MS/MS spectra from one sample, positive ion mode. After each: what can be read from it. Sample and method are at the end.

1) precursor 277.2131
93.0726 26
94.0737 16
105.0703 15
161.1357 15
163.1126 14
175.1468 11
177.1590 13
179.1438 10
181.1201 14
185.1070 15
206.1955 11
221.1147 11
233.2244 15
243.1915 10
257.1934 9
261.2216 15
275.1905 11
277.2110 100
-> Losses from the precursor: CO2 to 233.2244. No formula scored well. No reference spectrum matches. tR 7.2 min.

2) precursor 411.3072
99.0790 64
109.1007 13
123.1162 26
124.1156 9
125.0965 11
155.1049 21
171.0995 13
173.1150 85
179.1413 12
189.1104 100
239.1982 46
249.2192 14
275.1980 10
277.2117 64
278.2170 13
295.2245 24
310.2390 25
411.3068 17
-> Tentative composition C24H43O5+. A better scan would help confirm this. Estimated probability 0.73. tR 7.2 min.
Peak assignments: 411.3068 C24H43O5+ (precursor); 295.2245 C18H31O3+; 249.2192 C17H29O+; 239.1982 C15H27O2+; 189.1104 C9H17O4+; 179.1413 C12H19O+; 125.0965 C8H13O+; 123.1162 C9H15+; 109.1007 C8H13+; 99.0790 C6H11O+

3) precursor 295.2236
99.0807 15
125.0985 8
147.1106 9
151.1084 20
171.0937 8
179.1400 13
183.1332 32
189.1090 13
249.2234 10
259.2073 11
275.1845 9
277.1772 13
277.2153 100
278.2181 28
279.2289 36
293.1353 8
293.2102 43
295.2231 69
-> Losses from the precursor: H2O to 277.2153. Formula candidates: C18H31O3+ (40% of fragment height); C13H31N2O5+ (49% of fragment height). Top candidate: [M+H]+ of C18H30O3. Assuming C18H31O3+: peaks explained: 277.2153 C18H29O2+, 259.2073 C18H27O+, 249.2234 C17H29O+, 99.0807 C6H11O+. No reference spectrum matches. tR 6.9 min.

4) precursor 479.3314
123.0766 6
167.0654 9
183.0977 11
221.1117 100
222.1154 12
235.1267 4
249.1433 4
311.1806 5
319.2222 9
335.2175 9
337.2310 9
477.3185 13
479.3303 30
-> Tentative composition C26H48NaO6+. A better scan would help confirm this. Much of the strong signal is not assigned to this ion. tR 7.1 min.

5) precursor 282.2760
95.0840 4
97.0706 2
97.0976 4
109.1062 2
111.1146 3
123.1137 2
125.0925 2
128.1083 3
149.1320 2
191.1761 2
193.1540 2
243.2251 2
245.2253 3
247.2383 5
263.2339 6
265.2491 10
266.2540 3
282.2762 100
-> The ion is C18H36NO+. A better scan would help confirm this. tR 7.3 min.

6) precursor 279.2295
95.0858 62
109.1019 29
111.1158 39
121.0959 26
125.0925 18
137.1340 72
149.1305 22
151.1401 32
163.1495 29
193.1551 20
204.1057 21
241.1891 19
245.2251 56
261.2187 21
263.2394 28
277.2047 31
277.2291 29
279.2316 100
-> A weak lead: FA 18:2;O, C18H32O3, [M+H-H2O]+. tR 7.2 min.

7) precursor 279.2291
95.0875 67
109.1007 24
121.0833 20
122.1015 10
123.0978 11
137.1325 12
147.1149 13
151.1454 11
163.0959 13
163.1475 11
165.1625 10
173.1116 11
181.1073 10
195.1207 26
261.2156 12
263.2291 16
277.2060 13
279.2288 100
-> The ion is C18H31O2+. A better scan would help confirm this. tR 7.1 min.

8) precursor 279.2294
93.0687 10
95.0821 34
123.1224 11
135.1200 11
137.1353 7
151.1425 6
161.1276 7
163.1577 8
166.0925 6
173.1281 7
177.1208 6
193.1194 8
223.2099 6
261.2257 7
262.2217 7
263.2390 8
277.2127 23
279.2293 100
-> The ion is C18H31O2+. A better scan would help confirm this. tR 7.3 min.

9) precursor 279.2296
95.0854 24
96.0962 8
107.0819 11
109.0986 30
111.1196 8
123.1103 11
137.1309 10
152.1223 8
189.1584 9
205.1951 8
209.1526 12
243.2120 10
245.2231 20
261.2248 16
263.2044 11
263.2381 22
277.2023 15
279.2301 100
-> Tentative composition C18H31O2+. May be an in-source fragment. tR 7.0 min.

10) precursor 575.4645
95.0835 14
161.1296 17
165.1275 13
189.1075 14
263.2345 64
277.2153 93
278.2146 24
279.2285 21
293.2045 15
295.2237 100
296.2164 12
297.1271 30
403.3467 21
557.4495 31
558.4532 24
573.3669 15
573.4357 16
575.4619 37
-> Tentative composition C36H63O5+. A better scan would help confirm this. Estimated probability 0.76. tR 7.1 min.
Peak assignments: 575.4619 C36H63O5+ (precursor); 295.2237 C18H31O3+; 277.2153 C18H29O2+; 263.2345 C18H31O+; 165.1275 C11H17O+

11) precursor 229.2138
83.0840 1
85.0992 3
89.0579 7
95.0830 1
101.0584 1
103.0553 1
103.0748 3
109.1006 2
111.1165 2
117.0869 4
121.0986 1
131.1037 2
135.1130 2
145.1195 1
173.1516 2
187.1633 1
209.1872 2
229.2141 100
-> The ion is C14H29O2+. A better scan would help confirm this. tR 7.0 min.

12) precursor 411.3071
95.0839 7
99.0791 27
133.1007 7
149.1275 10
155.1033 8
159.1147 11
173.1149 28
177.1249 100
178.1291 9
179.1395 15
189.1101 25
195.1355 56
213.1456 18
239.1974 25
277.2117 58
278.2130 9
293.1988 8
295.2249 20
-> Tentative composition C24H43O5+. A better scan would help confirm this. Much of the strong signal is not assigned to this ion. tR 7.2 min.

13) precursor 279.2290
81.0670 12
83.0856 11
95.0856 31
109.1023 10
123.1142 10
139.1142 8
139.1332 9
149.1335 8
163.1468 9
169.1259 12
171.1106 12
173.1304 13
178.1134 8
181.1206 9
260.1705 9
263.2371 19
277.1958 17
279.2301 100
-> The ion is C18H31O2+. A better scan would help confirm this. tR 7.0 min.

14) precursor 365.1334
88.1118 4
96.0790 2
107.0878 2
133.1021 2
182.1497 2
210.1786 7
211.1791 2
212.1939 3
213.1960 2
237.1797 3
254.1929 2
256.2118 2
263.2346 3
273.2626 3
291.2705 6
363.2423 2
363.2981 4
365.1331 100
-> The ion is C20H22NaO5+. Another ion of the same compound would help confirm this. tR 7.0 min.

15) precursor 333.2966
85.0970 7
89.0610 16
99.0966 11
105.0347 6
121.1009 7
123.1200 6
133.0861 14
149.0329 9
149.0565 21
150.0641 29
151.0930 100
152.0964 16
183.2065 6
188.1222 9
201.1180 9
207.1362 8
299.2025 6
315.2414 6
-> Tentative composition C19H41O4+. A better scan would help confirm this. Much of the strong signal is not assigned to this ion. tR 6.9 min.

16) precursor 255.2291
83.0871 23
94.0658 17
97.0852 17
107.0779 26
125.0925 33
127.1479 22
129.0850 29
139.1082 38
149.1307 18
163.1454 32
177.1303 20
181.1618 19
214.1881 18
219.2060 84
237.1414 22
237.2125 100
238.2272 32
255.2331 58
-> The ion is C16H31O2+. A better scan would help confirm this. Much of the strong signal is not assigned to this ion. tR 7.2 min.

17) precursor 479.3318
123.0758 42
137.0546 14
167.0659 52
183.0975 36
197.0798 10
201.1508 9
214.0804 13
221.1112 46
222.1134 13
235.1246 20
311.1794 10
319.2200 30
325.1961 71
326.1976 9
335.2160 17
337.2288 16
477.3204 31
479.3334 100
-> Tentative composition C26H48NaO6+. A better scan would help confirm this. tR 7.2 min.

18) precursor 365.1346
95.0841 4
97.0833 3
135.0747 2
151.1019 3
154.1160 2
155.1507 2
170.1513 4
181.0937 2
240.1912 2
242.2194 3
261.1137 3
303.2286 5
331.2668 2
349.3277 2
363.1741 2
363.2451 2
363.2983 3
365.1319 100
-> The ion is C20H22NaO5+. Another ion of the same compound would help confirm this. tR 7.0 min.

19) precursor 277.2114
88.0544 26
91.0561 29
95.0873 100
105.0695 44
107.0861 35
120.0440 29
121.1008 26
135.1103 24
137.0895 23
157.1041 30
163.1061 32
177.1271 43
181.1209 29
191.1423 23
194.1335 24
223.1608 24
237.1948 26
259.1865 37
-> The ion is C16H30NaO2+. Another ion of the same compound would help confirm this. tR 7.2 min.

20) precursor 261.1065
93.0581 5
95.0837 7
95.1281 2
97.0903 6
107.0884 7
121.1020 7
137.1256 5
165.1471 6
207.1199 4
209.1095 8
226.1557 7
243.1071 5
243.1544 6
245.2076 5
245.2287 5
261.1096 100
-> Tentative composition C13H18NaO4+. Another ion of the same compound would help confirm this. tR 7.0 min.

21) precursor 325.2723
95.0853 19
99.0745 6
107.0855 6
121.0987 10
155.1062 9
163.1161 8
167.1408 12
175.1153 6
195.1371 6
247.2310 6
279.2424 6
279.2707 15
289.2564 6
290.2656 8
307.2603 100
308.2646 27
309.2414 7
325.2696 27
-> Ion C20H37O3+, likely [M+H]+ of C20H36O3; structure open. Estimated probability 0.81. tR 7.0 min.
Ranked candidates for C20H36O3 [M+H]+: CC(CCC1C(C)(O)CCC2C(C)(C)CCCC21C)CC(=O)O: 43%; not listed: 57%
Peak assignments: 309.2414 C19H33O3+ (CH4 lost); 307.2603 C20H35O2+ (H2O lost); 279.2707 C19H35O+ (CH2O2 lost); 195.1371 C12H19O2+; 155.1062 C9H15O2+; 107.0855 C8H11+; 95.0853 C7H11+

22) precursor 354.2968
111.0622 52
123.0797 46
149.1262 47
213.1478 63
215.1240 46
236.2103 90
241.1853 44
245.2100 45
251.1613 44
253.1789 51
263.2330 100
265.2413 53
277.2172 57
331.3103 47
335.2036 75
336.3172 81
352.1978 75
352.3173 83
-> The ion is C21H40NO3+. A better scan would help confirm this. Much of the strong signal is not assigned to this ion. tR 7.1 min.

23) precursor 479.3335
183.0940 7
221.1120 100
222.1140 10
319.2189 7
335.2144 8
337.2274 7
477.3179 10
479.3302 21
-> Tentative composition C26H48NaO6+. A better scan would help confirm this. Much of the strong signal is not assigned to this ion. tR 7.1 min.

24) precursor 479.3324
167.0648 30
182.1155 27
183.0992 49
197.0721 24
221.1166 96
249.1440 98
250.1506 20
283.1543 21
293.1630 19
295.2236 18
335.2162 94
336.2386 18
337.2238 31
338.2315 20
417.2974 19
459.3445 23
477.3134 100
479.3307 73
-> Ion C26H48NaO6+, likely [M+Na]+ of C26H48O6; structure open. A better scan would help confirm this. Estimated probability 0.74. tR 7.1 min.
Peak assignments: 479.3307 C26H48NaO6+ (precursor); 335.2162 C18H32NaO4+; 295.2236 C16H32NaO3+; 249.1440 C13H22NaO3+; 183.0992 C8H16NaO3+

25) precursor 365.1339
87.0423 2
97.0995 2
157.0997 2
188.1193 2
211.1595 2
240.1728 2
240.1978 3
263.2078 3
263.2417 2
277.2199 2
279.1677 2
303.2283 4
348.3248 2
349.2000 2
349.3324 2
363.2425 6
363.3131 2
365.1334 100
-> Fragments with one fitting formula: 97.0995 C7H13+. No formula scored well. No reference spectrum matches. tR 7.0 min.

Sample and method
Species: Homo sapiens
Instrument: maXis
Study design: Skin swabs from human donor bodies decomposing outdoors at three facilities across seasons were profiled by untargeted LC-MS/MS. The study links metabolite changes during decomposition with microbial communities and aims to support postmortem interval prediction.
Extract: 80% methanol
Clinical group: deceased
Treatment: decomposition of donor body outdoors
Method: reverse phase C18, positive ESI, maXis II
Material: skin swab
Data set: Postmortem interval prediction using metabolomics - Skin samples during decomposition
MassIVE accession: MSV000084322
